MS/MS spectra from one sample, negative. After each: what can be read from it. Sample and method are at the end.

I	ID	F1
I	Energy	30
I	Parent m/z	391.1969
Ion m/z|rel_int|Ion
59.0137|100|C2H3O2-
96.6353|16|
98.1991|14|
118.1119|13|
130.2199|13|
131.1841|13|
275.6362|15|
384.7163|14|
ID: Tentative composition C18H31O9-. (p = 0.85) The spectrum may be mixed. tR 1026 s.

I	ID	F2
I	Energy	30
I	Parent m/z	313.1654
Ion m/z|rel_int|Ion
52.9494|24|
59.0139|100|C2H3O2-
87.0086|26|C3H3O3-
91.0223|49|
165.0479|23|
313.1661|36|C16H25O6- (precursor)
ID: Tentative composition C16H25O6-. (p = 0.82) The spectrum may be mixed. tR 1024 s.

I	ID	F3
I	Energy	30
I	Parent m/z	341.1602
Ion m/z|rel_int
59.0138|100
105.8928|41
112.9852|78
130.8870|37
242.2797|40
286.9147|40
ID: Tentative composition C17H25O7-. This scan alone may not settle the call. Some main peaks are unassigned, so the spectrum may be mixed. The spectrum may be mixed. tR 1023 s.

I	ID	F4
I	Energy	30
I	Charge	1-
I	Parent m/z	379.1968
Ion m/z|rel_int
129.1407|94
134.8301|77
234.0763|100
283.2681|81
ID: Ion formula C17H31O9-; adduct and structure open. This scan alone may not settle the call. Some main peaks are unassigned, so the spectrum may be mixed. tR 1023 s.

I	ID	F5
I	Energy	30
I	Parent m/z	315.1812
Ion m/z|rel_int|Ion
59.0139|100|C2H3O2-
87.0089|30|C3H3O3-
87.0453|18|C4H7O2-
255.2313|23|
256.9618|18|
275.3122|17|
315.1823|31|C16H27O6- (precursor)
ID: Tentative composition C16H27O6-. (p = 0.66) The spectrum may be mixed. tR 1024 s.

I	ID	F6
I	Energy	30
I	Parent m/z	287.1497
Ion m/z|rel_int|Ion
59.0138|100|C2H3O2-
185.9626|6|
203.9740|10|
225.9620|2|
227.9737|14|
228.0083|2|
228.9804|3|
ID: Tentative composition C14H23O6-. (p = 0.57) The spectrum may be mixed. tR 1025 s.

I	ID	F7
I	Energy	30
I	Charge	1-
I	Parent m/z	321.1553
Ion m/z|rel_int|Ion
59.0139|100|C2H3O2-
73.0292|41|C3H5O2-
113.0614|41|C6H9O2-
ID: Tentative composition C14H25O8-. (p = 0.71). tR 1025 s.

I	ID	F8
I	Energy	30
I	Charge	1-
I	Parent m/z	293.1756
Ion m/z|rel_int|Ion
59.0336|17|
121.0678|22|
193.1598|100|C13H21O-
249.1851|38|C16H25O2- (CO2 lost)
293.1771|33|C17H25O4- (precursor)
ID: Likely formula C17H26O4 ([M-H]-, ion C17H25O4-). (p = 0.88). tR 1024 s.

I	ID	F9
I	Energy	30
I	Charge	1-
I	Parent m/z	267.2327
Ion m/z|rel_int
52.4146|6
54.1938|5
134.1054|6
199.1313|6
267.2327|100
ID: Ion formula C17H31O2-; adduct and structure open. May be an in-source fragment. tR 1022 s.

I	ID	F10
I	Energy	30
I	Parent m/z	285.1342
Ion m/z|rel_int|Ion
57.0345|30|C3H5O-
59.0139|100|C2H3O2-
87.0090|28|C3H3O3-
88.8749|23|
121.0297|53|C7H5O2-
172.9508|20|
192.8673|24|
203.0325|25|
285.1353|40|C14H21O6- (precursor)
ID: Tentative composition C14H21O6-. (p = 0.55) The spectrum may be mixed. tR 1023 s.

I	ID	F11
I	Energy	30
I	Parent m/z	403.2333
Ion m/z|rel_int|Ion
59.0137|100|C2H3O2-
86.8998|16|
102.8932|18|
113.0609|34|C6H9O2-
128.0596|16|
155.8831|20|
ID: Tentative composition C20H35O8-. (p = 0.86) The spectrum may be mixed. tR 1024 s.

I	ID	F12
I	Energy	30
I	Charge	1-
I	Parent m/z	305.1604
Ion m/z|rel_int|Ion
59.0138|100|C2H3O2-
97.0672|12|
113.0610|24|C6H9O2-
141.0166|62|
155.1434|14|C10H19O-
261.0714|13|
ID: Tentative composition C14H25O7-. This scan alone may not settle the call. (p = 0.76) The spectrum may be mixed. tR 1023 s.

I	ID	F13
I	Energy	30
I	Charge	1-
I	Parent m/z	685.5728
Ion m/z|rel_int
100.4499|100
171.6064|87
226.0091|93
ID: Reads as inorganic or metal-containing ion. This scan alone may not settle the call. (p = 0.78). tR 1025 s.

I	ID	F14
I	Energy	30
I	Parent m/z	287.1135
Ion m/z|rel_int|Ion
59.0138|100|C2H3O2-
82.9174|3|
87.0084|4|
99.0457|5|C5H7O2-
104.8566|3|
153.0456|3|
185.9634|4|
203.9738|10|
227.9735|10|
228.9809|3|
287.1138|4|C13H19O7- (precursor)
ID: Tentative composition C13H19O7-. (p = 0.56). tR 1022 s.

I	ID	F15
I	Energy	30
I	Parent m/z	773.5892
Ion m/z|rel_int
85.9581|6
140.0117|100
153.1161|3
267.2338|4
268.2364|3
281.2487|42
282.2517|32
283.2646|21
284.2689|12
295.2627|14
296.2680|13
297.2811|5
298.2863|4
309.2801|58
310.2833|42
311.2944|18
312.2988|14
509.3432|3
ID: [M-H]- of PE 38:1, C43H84NO8P. The selected precursor is its M+1 isotope peak. (p = 0.90) The spectrum may be mixed. tR 1026 s.

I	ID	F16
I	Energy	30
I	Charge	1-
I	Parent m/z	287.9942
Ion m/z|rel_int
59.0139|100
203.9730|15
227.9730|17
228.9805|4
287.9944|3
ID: Precursor loses C2H4O2 to 227.9730. Ranked ion formulas (unconfirmed): C8H8N3O5P2- (100% of fragment height); C6H11NO8PS- (91% of fragment height). If right, neutral C8H9N3O5P2, [M-H]-. If C8H8N3O5P2-: peaks explained: 227.9730 C6H4N3O3P2-, 203.9730 C4H4N3O3P2-, 59.0139 C2H3O2-. tR 1023 s.

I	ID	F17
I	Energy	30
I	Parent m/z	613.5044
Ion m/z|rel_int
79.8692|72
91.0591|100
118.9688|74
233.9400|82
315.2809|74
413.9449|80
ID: Tentative composition C36H69O7-. This scan alone may not settle the call. Some main peaks are unassigned, so the spectrum may be mixed. tR 1023 s.

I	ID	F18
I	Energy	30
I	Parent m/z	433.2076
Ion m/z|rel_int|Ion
59.0138|100|C2H3O2-
87.0086|32|C3H3O3-
234.7288|19|
244.9756|63|
290.1735|17|
ID: Tentative composition C20H33O10-. (p = 0.57) The spectrum may be mixed. tR 1025 s.

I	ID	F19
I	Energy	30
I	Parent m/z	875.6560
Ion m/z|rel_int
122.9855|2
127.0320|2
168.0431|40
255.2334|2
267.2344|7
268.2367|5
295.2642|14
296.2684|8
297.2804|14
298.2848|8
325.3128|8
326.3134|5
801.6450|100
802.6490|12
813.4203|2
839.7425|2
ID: Ion formula C48H93NO10P-; adduct and structure open. The selected precursor is its M+1 isotope peak. The spectrum may be mixed. tR 1024 s.

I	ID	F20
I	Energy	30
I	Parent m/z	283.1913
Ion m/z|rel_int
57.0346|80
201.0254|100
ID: Ion formula C16H27O4-; adduct and structure open. This scan alone may not settle the call. The spectrum may be mixed. tR 1024 s.

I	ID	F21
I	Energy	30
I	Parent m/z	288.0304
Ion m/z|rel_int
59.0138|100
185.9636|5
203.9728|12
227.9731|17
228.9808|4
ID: Ranked ion formulas (unconfirmed): C7H15NO7PS- (83% of fragment height). The spectrum may be mixed. tR 1022 s.

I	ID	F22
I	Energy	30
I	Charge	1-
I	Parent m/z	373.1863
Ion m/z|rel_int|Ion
59.0140|100|C2H3O2-
73.0295|15|C3H5O2-
87.0088|25|C3H3O3-
138.0945|14|
335.7511|16|
ID: Tentative composition C18H29O8-. (p = 0.88). tR 1022 s.

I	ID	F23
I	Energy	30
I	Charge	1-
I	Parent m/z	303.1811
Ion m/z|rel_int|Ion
59.0139|100|C2H3O2-
73.0293|32|C3H5O2-
87.0090|31|C3H3O3-
214.0287|19|
ID: Tentative composition C15H27O6-. (p = 0.71) The spectrum may be mixed. tR 1023 s.

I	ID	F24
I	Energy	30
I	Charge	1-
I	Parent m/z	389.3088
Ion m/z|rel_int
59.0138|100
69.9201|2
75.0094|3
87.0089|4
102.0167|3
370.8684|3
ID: Ranked ion formulas (unconfirmed): C22H45O3S- (64% of fragment height). If right, neutral C22H46O3S, [M-H]-. tR 1022 s.

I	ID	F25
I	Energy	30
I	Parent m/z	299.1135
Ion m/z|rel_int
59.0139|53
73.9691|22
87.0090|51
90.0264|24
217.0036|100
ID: Tentative composition C14H19O7-. This scan alone may not settle the call. The spectrum may be mixed. tR 1026 s.

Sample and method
Instrument: Thermo Orbitrap ID-X Tribrid
Preparation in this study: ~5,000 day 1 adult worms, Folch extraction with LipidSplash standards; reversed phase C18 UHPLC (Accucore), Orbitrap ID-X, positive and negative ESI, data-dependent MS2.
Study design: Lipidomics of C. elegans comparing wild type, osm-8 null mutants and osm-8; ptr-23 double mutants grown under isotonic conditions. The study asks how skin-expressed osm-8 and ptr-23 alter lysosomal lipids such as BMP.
Run type: pooled QC
Method: negative mode lipidomics, C18
Sample: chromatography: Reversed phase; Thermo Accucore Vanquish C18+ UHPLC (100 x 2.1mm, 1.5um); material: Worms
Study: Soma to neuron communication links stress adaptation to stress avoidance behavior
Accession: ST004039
